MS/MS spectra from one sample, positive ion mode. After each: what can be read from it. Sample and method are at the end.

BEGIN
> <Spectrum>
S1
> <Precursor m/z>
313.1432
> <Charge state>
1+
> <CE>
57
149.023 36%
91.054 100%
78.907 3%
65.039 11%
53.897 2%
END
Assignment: Likely Benzyl butyl phthalate, CCCCOC(=O)c1ccccc1C(=O)OCc1ccccc1 or a close isomer (C19H20O4, [M+H]+). Likely class: Benzene and substituted derivatives. RT 2.6 min.
Fragment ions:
149.023: C8H5O3+ (C11H16O lost)
91.054: C7H7+
65.039: C5H5+
Candidates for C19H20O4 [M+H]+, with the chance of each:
Benzyl butyl phthalate, CCCCOC(=O)c1ccccc1C(=O)OCc1ccccc1: 0.85
something else: 0.15

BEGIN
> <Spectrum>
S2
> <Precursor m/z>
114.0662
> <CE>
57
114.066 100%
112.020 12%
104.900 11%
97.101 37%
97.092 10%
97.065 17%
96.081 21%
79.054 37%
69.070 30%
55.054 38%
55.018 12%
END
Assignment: Tentative composition C4H8N3O+. The spectrum may be mixed. RT 2.6 min.

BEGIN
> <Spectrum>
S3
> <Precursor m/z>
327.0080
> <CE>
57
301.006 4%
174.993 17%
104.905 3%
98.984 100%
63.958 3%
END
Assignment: Tentatively Tris(1-chloro-2-propyl)phosphate, CC(CCl)OP(=O)(OC(C)CCl)OC(C)CCl or a related isomer (C9H18Cl3O4P, [M+H]+). Likely class: Organic phosphoric acids and derivatives. RT 2.6 min.
Candidates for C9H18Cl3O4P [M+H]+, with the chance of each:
Tris(1-chloro-2-propyl)phosphate, CC(CCl)OP(=O)(OC(C)CCl)OC(C)CCl: 0.40
Tris(2-chloropropyl) phosphate, CC(Cl)COP(=O)(OCC(C)Cl)OCC(C)Cl: 0.11
something else: 0.49

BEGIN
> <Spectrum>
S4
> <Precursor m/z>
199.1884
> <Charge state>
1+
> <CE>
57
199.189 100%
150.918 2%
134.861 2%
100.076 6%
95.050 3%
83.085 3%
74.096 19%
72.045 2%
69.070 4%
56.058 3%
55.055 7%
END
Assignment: Tentatively Azacyclotridecan-2-one, O=C1CCCCCCCCCCCN1 (C12H23NO, [M+H]+). What was isolated is the M+1 isotope of that ion. RT 2.6 min.

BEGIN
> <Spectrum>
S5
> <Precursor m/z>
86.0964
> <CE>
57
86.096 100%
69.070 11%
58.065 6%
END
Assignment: Ion C5H12N+, likely [M+H]+ of C5H11N; structure open. RT 2.6 min.
Fragment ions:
86.096: precursor
69.070: C5H9+ (NH3 lost)
58.065: C3H8N+ (C2H4 lost)

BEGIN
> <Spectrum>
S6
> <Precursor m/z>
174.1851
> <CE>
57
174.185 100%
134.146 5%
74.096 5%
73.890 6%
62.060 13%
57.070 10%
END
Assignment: Ion C10H24NO+, likely [M+H]+ of C10H23NO; structure open. RT 2.7 min.
Fragment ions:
174.185: precursor
74.096: C4H12N+ (C6H12O lost)
62.060: C2H8NO+ (C8H16 lost)
57.070: C4H9+ (C6H15NO lost)
Candidates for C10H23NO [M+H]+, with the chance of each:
2-(dibutylamino)ethanol, CCCCN(CCO)CCCC: 0.41
something else: 0.59

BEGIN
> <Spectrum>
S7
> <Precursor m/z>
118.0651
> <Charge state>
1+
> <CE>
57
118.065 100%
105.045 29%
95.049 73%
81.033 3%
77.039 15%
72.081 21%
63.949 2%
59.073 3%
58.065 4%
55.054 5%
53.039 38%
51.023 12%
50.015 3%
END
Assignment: The ion is C8H8N+. RT 2.6 min.

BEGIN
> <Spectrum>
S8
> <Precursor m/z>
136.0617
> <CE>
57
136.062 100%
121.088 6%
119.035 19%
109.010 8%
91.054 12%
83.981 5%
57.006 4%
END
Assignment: The ion is C5H6N5+. A better scan would help confirm this. RT 2.6 min.

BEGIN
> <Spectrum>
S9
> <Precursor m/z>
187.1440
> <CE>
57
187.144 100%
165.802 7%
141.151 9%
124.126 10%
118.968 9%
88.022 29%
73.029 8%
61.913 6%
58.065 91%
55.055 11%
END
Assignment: Ion C9H19N2O2+, likely [M+H]+ of C9H18N2O2; structure open. RT 2.5 min.
Fragment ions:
187.144: precursor
73.029: C3H5O2+ (C6H14N2 lost)
58.065: C3H8N+ (C6H11NO2 lost)
55.055: C4H7+ (C5H12N2O2 lost)

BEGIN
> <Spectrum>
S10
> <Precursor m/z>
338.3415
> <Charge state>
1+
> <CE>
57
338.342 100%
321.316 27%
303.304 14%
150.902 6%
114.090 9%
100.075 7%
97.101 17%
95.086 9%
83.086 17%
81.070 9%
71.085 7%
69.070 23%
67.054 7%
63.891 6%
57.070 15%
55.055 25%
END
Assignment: Tentatively the lipid FA 22:1 amide (C22H43NO, [M+H]+). RT 2.6 min.
Fragment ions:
338.342: precursor
321.316: C22H41O+ (NH3 lost)
100.075: C5H10NO+
97.101: C7H13+
95.086: C7H11+
83.086: C6H11+
81.070: C6H9+
71.085: C5H11+
69.070: C5H9+
67.054: C5H7+
57.070: C4H9+
55.055: C4H7+

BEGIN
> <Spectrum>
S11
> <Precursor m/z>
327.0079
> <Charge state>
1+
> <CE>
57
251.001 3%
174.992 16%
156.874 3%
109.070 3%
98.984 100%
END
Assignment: Tentative composition C9H19Cl3O4P+. RT 2.7 min.
Candidates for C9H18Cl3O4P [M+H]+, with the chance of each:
Tris(2-chloropropyl) phosphate, CC(Cl)COP(=O)(OCC(C)Cl)OCC(C)Cl: 0.38
Tris(1-chloro-2-propyl)phosphate, CC(CCl)OP(=O)(OC(C)CCl)OC(C)CCl: 0.17
bis(1-chloropropan-2-yl) 2-chloropropyl phosphate, CC(Cl)COP(=O)(OC(C)CCl)OC(C)CCl: 0.06
1-chloropropan-2-yl bis(2-chloropropyl) phosphate, CC(Cl)COP(=O)(OCC(C)Cl)OC(C)CCl: 0.04
Tris(3-chloropropyl) phosphate, O=P(OCCCCl)(OCCCCl)OCCCCl: 0.04
something else: 0.31

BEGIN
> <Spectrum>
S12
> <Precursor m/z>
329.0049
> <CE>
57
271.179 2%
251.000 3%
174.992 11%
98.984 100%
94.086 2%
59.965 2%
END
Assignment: The ion is C9H19Cl3O4P+. Likely class: Organic phosphoric acids and derivatives. What was isolated is the M+2 isotope of that ion. RT 2.6 min.

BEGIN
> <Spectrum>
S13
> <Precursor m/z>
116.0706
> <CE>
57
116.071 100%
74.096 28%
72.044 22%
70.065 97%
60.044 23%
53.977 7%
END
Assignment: Tentatively Proline, O=C(O)C1CCCN1 or a related isomer (C5H9NO2, [M+H]+). Likely class: Carboxylic acids and derivatives. RT 2.6 min.
Fragment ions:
116.071: precursor
72.044: C3H6NO+ (C2H4O lost)
70.065: C4H8N+ (CH2O2 lost)
60.044: C2H6NO+ (C3H4O lost)
Candidates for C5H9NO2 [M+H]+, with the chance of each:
Proline, O=C(O)C1CCCN1: 0.21
something else: 0.79

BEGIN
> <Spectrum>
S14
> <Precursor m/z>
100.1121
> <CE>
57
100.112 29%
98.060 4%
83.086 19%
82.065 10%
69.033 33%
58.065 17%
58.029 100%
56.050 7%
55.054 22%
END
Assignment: Ion C6H14N+, likely [M+H]+ of C6H13N; structure open. The spectrum may be mixed. RT 2.6 min.

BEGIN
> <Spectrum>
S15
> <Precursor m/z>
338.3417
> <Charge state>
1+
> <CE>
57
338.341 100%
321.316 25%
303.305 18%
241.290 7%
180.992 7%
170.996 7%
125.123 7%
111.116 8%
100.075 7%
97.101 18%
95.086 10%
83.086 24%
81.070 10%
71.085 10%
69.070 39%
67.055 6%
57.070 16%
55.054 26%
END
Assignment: Tentatively the lipid FA 22:1 amide (C22H43NO, [M+H]+). A better scan would help confirm this. RT 2.6 min.
Fragment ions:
338.341: precursor
303.305: C22H39+ (H2O + NH3 lost)
111.116: C8H15+
100.075: C5H10NO+
97.101: C7H13+
95.086: C7H11+
83.086: C6H11+
81.070: C6H9+
71.085: C5H11+
69.070: C5H9+
67.055: C5H7+
57.070: C4H9+
55.054: C4H7+

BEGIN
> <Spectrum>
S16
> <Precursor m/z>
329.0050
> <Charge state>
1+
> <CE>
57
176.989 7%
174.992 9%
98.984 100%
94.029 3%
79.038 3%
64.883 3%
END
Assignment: The ion is C9H19Cl3O4P+. Likely class: Organic phosphoric acids and derivatives. What was isolated is the M+2 isotope of that ion. RT 2.7 min.

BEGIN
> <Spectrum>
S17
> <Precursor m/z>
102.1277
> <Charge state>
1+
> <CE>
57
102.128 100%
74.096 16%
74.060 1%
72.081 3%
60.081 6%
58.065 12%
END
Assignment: [M+H]+ of C6H15N, probably Triethylamine, CCN(CC)CC. Likely class: Organonitrogen compounds. RT 2.7 min.
Fragment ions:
102.128: precursor
74.096: C4H12N+ (C2H4 lost)
72.081: C4H10N+ (C2H6 lost)
60.081: C3H10N+ (C3H6 lost)
58.065: C3H8N+ (C3H8 lost)
Candidates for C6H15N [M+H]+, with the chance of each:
Triethylamine, CCN(CC)CC: 0.75
something else: 0.25

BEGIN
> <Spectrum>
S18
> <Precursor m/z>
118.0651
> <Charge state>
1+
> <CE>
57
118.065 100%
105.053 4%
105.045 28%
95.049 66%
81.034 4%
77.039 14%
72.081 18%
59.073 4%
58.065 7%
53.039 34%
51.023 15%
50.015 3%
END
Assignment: The ion is C8H8N+. RT 2.7 min.

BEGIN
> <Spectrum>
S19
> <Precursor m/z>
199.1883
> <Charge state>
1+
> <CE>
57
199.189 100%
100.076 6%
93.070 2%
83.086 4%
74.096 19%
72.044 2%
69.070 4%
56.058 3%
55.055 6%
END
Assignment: Tentative composition C12H24NO+. What was isolated is the M+1 isotope of that ion. RT 2.5 min.

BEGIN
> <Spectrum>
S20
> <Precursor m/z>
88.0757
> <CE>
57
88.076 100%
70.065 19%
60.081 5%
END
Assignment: Ion C4H10NO+, likely [M+H]+ of C4H9NO; structure open. The spectrum may be mixed. RT 2.6 min.
Fragment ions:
88.076: precursor
70.065: C4H8N+ (H2O lost)
60.081: C3H10N+ (CO lost)
Candidates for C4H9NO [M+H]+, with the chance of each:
2-(1-Aziridinyl)ethanol, OCCN1CC1: 0.03
(1-methylaziridin-2-yl)methanol, CN1CC1CO: 0.03
3-aminobut-3-en-2-ol, C=C(N)C(C)O: 0.03
2-aminobut-3-en-2-ol, C=CC(C)(N)O: 0.03
2-(methylamino)prop-2-en-1-ol, C=C(CO)NC: 0.03
something else: 0.85

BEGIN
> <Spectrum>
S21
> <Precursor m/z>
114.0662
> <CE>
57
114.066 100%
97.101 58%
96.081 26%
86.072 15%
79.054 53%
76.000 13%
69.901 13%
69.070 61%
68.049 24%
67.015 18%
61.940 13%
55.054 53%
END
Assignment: Tentative composition C4H8N3O+. The spectrum may be mixed. RT 2.6 min.

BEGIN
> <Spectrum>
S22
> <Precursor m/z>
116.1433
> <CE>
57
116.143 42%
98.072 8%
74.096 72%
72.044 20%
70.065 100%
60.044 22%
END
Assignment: Ion C7H18N+, likely [M+H]+ of C7H17N; structure open. The spectrum may be mixed. RT 2.6 min.

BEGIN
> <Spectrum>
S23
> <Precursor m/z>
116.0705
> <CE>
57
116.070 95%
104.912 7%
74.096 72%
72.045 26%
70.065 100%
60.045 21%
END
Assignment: Ion C5H10NO2+, likely [M+H]+ of C5H9NO2; structure open. Likely class: Carboxylic acids and derivatives. RT 2.5 min.
Fragment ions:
116.070: precursor
72.045: C3H6NO+ (C2H4O lost)
70.065: C4H8N+ (CH2O2 lost)
60.045: C2H6NO+ (C3H4O lost)
Candidates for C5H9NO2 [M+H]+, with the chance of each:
Proline, O=C(O)C1CCCN1: 0.21
something else: 0.79

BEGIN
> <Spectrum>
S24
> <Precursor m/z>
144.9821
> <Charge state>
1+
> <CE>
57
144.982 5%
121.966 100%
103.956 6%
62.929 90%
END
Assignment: Reads as inorganic or metal-containing ion. RT 2.5 min.

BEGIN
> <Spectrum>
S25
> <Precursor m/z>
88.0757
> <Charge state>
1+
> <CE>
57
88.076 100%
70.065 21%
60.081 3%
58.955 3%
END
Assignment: Ion C4H10NO+, likely [M+H]+ of C4H9NO; structure open. RT 2.6 min.
Fragment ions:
88.076: precursor
70.065: C4H8N+ (H2O lost)
60.081: C3H10N+ (CO lost)
Candidates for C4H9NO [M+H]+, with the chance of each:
Morpholine, C1COCCN1: 0.17
2-(1-Aziridinyl)ethanol, OCCN1CC1: 0.16
something else: 0.67

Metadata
Instrument: Thermo Q Exactive HF hybrid Orbitrap
Sample metadata: run type: blank
Dataset: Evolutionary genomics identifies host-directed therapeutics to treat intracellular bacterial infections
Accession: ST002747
